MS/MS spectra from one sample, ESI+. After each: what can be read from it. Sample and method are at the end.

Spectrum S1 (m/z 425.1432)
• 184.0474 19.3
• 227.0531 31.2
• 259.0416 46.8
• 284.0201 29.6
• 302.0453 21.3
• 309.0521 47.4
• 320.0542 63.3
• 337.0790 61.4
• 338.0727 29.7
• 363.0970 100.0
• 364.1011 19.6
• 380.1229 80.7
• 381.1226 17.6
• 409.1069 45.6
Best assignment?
Neutral losses: CH3NO to 380.1229. RT = 1.7 min

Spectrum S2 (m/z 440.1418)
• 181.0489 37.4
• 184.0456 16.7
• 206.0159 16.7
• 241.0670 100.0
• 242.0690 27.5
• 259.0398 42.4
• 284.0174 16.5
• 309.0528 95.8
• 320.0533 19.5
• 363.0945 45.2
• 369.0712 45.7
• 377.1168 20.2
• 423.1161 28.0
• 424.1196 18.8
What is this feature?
Neutral losses: NH3 to 423.1161. Tentative formulas, best first: C20H23N3NaO7+ (score 0.08, explains 96%). RT = 2.0 min

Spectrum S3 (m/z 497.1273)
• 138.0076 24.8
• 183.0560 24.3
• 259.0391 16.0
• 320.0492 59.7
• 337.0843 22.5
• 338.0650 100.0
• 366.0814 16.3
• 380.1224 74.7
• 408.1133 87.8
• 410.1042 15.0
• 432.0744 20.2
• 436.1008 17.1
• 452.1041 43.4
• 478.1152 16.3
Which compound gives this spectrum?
Neutral losses: CH3NO to 452.1041. RT = 2.2 min

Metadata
Instrument: microQTOF
Sample metadata: run type: standard; method: microQTOF
Data set: Freshwater Cyanobacteria Standards University of Hawaii at Manoa
Tags: Freshwater Cultured Cyanobacteria
Accession: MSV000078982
